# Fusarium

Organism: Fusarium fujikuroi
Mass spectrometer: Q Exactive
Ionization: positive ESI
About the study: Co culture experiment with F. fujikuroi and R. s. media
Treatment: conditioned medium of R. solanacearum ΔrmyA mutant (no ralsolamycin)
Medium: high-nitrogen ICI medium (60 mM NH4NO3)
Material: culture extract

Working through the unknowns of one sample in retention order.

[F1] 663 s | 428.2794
[69.071, 170](C5H9+) [73.066, 277](C4H9O+) [76.040, 142](C2H6NO2+) [100.113, 662](C6H14N+) [101.060, 437](C5H9O2+) [105.071, 481](C8H9+) [115.076, 999](C6H11O2+) [135.045, 178](C8H7O2+) [143.071, 268] [158.081, 202](C7H12NO3+) [335.237, 582](C24H31O+ (C2H7NO3 lost)) [336.241, 191] [353.247, 186](C24H33O2+ (C2H5NO2 lost)) [410.269, 169](C26H36NO3+ (H2O lost))
Identity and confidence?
Ion formula probably C26H38NO4+. Likely class: Steroids and steroid derivatives. Possibly formed in the source.

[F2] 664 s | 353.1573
[73.066, 140](C4H9O+) [91.058, 111] [101.061, 354](C5H9O2+) [105.071, 554](C8H9+) [107.050, 227](C7H7O+) [115.076, 674](C6H11O2+) [121.065, 228](C8H9O+) [171.102, 139](C9H15O3+) [185.118, 127](C10H17O3+) [207.102, 253](C12H15O3+) [239.089, 999](C10H16NaO5+) [249.185, 126] [308.900, 229] [353.157, 101](C16H26NaO7+ precursor)
Best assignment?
Likely formula C16H26O7 ([M+Na]+, ion C16H26NaO7+). This ion alone may not settle the call.

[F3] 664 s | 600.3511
[89.060, 67] [100.113, 281](C6H14N+) [101.060, 69](C5H9O2+) [115.076, 101](C6H11O2+) [117.055, 70](C5H9O3+) [227.084, 74] [229.081, 80] [468.268, 68] [485.286, 91] [522.317, 93] [540.330, 999](C30H47NNaO6+ (C2H4O2 lost)) [541.333, 414] [542.345, 129](C30H49NNaO6+ (C2H2O2 lost)) [600.352, 520](C32H51NNaO8+ precursor)
Identity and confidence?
Likely formula C32H51NO8 ([M+Na]+, ion C32H51NNaO8+). This ion alone may not settle the call.

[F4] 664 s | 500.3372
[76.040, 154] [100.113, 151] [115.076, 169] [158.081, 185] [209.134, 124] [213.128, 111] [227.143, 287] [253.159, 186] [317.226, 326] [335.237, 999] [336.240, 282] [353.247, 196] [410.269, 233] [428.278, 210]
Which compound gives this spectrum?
Small ions: 100.113 C6H14N+, 76.040 C2H6NO2+.

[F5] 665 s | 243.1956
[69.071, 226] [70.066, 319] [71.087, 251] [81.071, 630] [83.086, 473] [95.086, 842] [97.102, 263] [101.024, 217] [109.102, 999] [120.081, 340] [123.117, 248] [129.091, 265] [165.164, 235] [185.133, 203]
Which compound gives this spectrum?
Small ions: 165.164 C12H21+, 123.117 C9H15+, 109.102 C8H13+, 101.024 C4H5O3+, 97.102 C7H13+, 95.086 C7H11+, 83.086 C6H11+, 81.071 C6H9+, 71.087 C5H11+, 69.071 C5H9+.

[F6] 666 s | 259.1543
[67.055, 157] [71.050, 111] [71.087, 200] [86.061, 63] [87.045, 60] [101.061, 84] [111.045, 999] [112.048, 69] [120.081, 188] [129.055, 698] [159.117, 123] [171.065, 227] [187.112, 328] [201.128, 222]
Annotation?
Ranked ion formulas (unconfirmed): C13H23O5+, score 0.56. Top candidate: [M+H]+ of C13H22O5. Assuming C13H23O5+: fragments: 187.112 C13H15O+, 171.065 C8H11O4+, 159.117 C12H15+, 129.055 C6H9O3+, 111.045 C6H7O2+, 101.061 C5H9O2+, 87.045 C4H7O2+, 71.087 C5H11+, 71.050 C4H7O+, 67.055 C5H7+.

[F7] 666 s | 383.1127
[73.066, 53](C4H9O+) [87.045, 64](C4H7O2+) [95.050, 44](C6H7O+) [101.060, 85](C5H9O2+) [105.071, 132](C8H9+) [115.076, 217](C6H11O2+) [143.071, 63] [151.039, 999](C8H7O3+) [152.042, 101] [177.091, 50](C11H13O2+) [205.086, 200](C12H13O3+) [233.081, 586](C13H13O4+) [234.085, 98] [336.895, 44]
Annotation?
Likely formula C21H18O7 ([M+H]+, ion C21H19O7+).
Ranked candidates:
  mitorubrin, CC=CC1=CC2=CC(=O)C(C)(OC(=O)c3c(C)cc(O)cc3O)C(=O)C2=CO1 as [M+H]+ (0.31)
  Talaraculone F, Cc1cc(O)cc(O)c1C(=O)OC1C2=COC(C=CCO)=CC2=CC(=O)C1(C)O as [M+H-H2O]+ (0.06)
  Purpurquinone C, CC=CC1=CC2=CC(=O)C(C)(OC(=O)c3c(C)cc(O)cc3O)C(=O)C2(O)CO1 as [M+H-H2O]+ (0.05)
  something else (0.58)

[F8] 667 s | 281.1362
[73.066, 123](C4H9O+) [81.071, 102](C6H9+) [83.086, 72](C6H11+) [89.061, 127](C4H9O2+) [95.086, 150](C7H11+) [105.071, 145](C8H9+) [107.086, 87](C8H11+) [109.102, 152](C8H13+) [115.076, 672](C6H11O2+) [135.081, 116](C9H11O+) [135.117, 73](C10H15+) [149.023, 81] [221.191, 150] [281.136, 999](C13H22NaO5+ precursor)
Best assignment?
Likely formula C13H22O5 ([M+Na]+, ion C13H22NaO5+). This ion alone may not settle the call.

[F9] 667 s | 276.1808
[67.055, 97](C5H7+) [71.087, 139](C5H11+) [73.066, 107](C4H9O+) [97.066, 96](C6H9O+) [101.061, 97](C5H9O2+) [105.071, 261](C8H9+) [111.045, 998](C6H7O2+) [115.076, 85](C6H11O2+) [117.055, 106](C5H9O3+) [129.055, 999](C6H9O3+) [130.058, 92] [171.065, 647] [199.133, 155](C11H19O3+ (C2H7NO2 lost)) [219.175, 209]
Annotation?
Likely formula C13H22O5 ([M+NH4]+, ion C13H26NO5+).

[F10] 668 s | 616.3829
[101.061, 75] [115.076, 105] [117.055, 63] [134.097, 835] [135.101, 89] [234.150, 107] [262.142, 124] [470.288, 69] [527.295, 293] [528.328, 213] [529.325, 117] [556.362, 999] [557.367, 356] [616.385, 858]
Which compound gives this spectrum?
Mass differences fit C2H4O2 to 556.362. Small ions: 134.097 C9H12N+, 117.055 C5H9O3+, 101.061 C5H9O2+.

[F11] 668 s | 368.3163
[70.066, 86](C4H8N+) [73.066, 47](C4H9O+) [88.077, 999](C4H10NO+) [95.086, 53](C7H11+) [101.060, 141](C5H9O2+) [105.071, 87](C8H9+) [106.087, 240](C4H12NO2+) [115.076, 138](C6H11O2+) [121.029, 108](C7H5O2+) [143.071, 112] [185.117, 58](C10H17O3+) [307.264, 195](C20H35O2+ (C2H7NO lost)) [308.266, 47] [368.316, 108](C22H42NO3+ precursor)
Annotation?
Probably FA 18:2 amide of diethanolamine, C22H41NO3, as [M+H]+.

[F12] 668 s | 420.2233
[71.087, 84](C5H11+) [73.066, 187](C4H9O+) [101.061, 219](C5H9O2+) [111.045, 173](C6H7O2+) [115.076, 999](C6H11O2+) [129.055, 162](C6H9O3+) [143.071, 415] [171.065, 122](C8H11O4+) [177.091, 133](C11H13O2+) [183.102, 99](C10H15O3+) [185.118, 138](C10H17O3+) [201.112, 170](C10H17O4+) [376.259, 988] [377.263, 198]
Annotation?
Likely formula C19H30O9 ([M+NH4]+, ion C19H34NO9+).

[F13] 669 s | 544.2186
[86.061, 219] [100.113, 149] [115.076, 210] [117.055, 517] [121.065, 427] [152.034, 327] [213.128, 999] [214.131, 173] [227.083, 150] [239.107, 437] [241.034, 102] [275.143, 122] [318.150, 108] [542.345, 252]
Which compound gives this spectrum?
Small ions: 117.055 C5H9O3+, 100.113 C6H14N+, 86.061 C4H8NO+.

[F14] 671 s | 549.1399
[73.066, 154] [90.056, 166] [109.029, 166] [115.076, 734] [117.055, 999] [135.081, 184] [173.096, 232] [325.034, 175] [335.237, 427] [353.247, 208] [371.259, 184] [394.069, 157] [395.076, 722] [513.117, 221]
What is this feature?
Small ions: 117.055 C5H9O3+, 90.056 C3H8NO2+, 73.066 C4H9O+.

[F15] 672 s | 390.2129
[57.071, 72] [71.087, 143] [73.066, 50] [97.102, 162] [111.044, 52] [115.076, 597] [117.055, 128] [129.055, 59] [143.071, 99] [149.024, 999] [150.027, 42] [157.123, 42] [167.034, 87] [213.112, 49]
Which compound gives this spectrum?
Small ions: 117.055 C5H9O3+, 97.102 C7H13+, 71.087 C5H11+, 57.071 C4H9+.

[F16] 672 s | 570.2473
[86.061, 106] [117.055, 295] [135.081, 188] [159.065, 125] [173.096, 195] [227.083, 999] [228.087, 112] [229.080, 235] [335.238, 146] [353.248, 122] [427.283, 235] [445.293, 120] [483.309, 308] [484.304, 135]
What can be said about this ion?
Small ions: 117.055 C5H9O3+, 86.061 C4H8NO+.

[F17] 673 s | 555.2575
[89.060, 112](C4H9O2+) [100.113, 112] [115.076, 139](C6H11O2+) [135.081, 153](C9H11O+) [173.096, 121](C12H13O+) [227.083, 590] [229.080, 207] [319.243, 106] [337.253, 180] [338.256, 94] [355.262, 184](C22H36NaO2+) [412.284, 351] [413.289, 194] [555.257, 999](C29H40NaO9+ precursor)
What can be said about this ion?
Likely formula C29H40O9 ([M+Na]+, ion C29H40NaO9+). This scan alone may not settle the call.

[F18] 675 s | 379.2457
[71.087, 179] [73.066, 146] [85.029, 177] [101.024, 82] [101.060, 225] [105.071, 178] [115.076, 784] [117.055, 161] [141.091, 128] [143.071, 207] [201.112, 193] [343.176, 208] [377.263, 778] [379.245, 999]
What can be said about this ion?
Small ions: 117.055 C5H9O3+, 105.071 C8H9+, 101.060 C5H9O2+, 101.024 C4H5O3+, 85.029 C4H5O2+, 73.066 C4H9O+, 71.087 C5H11+.

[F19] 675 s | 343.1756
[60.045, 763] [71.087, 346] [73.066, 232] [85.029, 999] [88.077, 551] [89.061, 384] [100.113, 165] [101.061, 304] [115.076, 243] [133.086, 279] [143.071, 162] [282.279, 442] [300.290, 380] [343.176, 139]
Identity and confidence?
Small ions: 101.061 C5H9O2+, 100.113 C6H14N+, 89.061 C4H9O2+, 88.077 C4H10NO+, 85.029 C4H5O2+, 73.066 C4H9O+, 71.087 C5H11+, 60.045 C2H6NO+. Often a marker: 89.061 (polyethylene glycol unit); isomers are possible.

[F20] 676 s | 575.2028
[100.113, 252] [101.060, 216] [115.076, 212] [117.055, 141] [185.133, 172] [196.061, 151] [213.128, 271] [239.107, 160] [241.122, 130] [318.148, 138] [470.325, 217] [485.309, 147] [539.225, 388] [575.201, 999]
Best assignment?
Small ions: 117.055 C5H9O3+, 101.060 C5H9O2+, 100.113 C6H14N+.

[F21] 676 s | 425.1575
[73.066, 80](C4H9O+) [101.060, 145](C5H9O2+) [105.034, 374](C7H5O+) [105.071, 544](C8H9+) [115.076, 298](C6H11O2+) [143.071, 104] [155.071, 153](C8H11O3+) [177.091, 999](C11H13O2+) [178.095, 129] [191.107, 139](C12H15O2+) [197.081, 240](C10H13O4+) [269.138, 401] [311.111, 130](C13H20NaO7+) [425.159, 198](C22H26NaO7+ precursor)
Which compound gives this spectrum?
Ion formula probably C22H26NaO7+. This ion alone may not settle the call.

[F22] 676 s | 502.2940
[81.071, 437](C6H9+) [93.071, 307](C7H9+) [95.086, 366](C7H11+) [100.113, 801](C6H14N+) [115.076, 373](C6H11O2+) [119.086, 342](C9H11+) [129.055, 380](C6H9O3+) [157.050, 937](C7H9O4+) [185.133, 437](C14H17+) [213.128, 314](C15H17O+) [258.097, 555] [335.236, 322] [361.274, 778](C21H38NaO3+) [383.076, 999]
Best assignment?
Ion formula probably C23H46NNaO7P+. This ion alone may not settle the call.

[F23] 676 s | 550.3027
[73.066, 212](C4H9O+) [90.056, 453] [115.076, 999](C6H11O2+) [117.055, 964](C5H9O3+) [135.081, 301](C9H11O+) [159.065, 252](C7H11O4+) [173.096, 495](C12H13O+) [319.243, 255](C24H31+) [335.237, 250](C24H31O+) [337.253, 435](C24H33O+) [353.246, 297] [371.257, 235] [395.076, 218] [426.304, 217](C27H40NO3+)
What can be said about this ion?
Ion formula probably C29H44NO9+.

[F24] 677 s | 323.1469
[69.071, 67](C5H9+) [73.066, 130](C4H9O+) [87.045, 91](C4H7O2+) [89.061, 92](C4H9O2+) [101.061, 112](C5H9O2+) [105.071, 405](C8H9+) [106.074, 61] [115.076, 159](C6H11O2+) [143.071, 220] [195.100, 136](C9H16NaO3+) [201.128, 72](C14H17O+) [225.110, 103](C10H18NaO4+ (C5H6O2 lost)) [267.084, 81](C11H16NaO6+ (C4H8 lost)) [323.147, 999](C15H24NaO6+ precursor)
Annotation?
Likely formula C15H24O6 ([M+Na]+, ion C15H24NaO6+). This ion alone may not settle the call.

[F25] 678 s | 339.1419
[73.066, 251](C4H9O+) [95.086, 347](C7H11+) [101.060, 939](C5H9O2+) [105.071, 999](C8H9+) [109.102, 213](C8H13+) [115.076, 890](C6H11O2+) [121.065, 204](C8H9O+) [121.102, 196](C9H13+) [129.055, 223](C6H9O3+) [143.071, 607] [149.132, 186](C11H17+) [225.074, 412](C9H14NaO5+) [229.144, 228](C12H21O4+) [339.142, 524](C15H24NaO7+ precursor)
Which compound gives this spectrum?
Likely formula C15H24O7 ([M+Na]+, ion C15H24NaO7+). This ion alone may not settle the call.

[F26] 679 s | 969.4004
[239.092, 36] [252.048, 27] [267.136, 55] [332.111, 157](C15H19NNaO6+) [335.126, 118] [336.128, 29] [342.095, 25] [352.155, 35] [418.165, 47] [436.174, 31] [478.184, 39] [496.194, 999] [497.197, 283] [498.200, 22]
Which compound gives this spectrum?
Ion formula probably C50H62N2NaO16+.

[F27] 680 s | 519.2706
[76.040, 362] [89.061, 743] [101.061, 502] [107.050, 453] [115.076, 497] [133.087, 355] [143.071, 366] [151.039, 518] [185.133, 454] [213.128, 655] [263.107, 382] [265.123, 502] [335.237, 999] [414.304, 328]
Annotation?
Small ions: 101.061 C5H9O2+, 89.061 C4H9O2+, 76.040 C2H6NO2+. Often a marker: 89.061 (polyethylene glycol unit); isomers are possible. Ranked ion formulas (unconfirmed): C27H39N2O8+, score 0.15.

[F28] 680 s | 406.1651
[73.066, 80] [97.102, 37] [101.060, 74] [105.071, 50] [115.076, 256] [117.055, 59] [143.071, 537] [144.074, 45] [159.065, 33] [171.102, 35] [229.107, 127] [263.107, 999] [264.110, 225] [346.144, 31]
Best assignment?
Small ions: 117.055 C5H9O3+, 105.071 C8H9+, 73.066 C4H9O+.

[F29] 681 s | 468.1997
[73.066, 277](C4H9O+) [101.060, 328](C5H9O2+) [105.070, 480](C8H9+) [115.076, 630](C6H11O2+) [167.026, 845] [169.023, 350] [185.036, 317] [215.069, 423](C11H12NaO3+) [222.038, 653](C8H9NNaO5+) [227.083, 347] [311.160, 286] [336.157, 477](C19H23NNaO3+) [408.178, 999](C22H27NNaO5+ (C2H4O2 lost)) [468.198, 723](C24H31NNaO7+ precursor)
What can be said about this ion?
Ion formula probably C24H31NNaO7+.
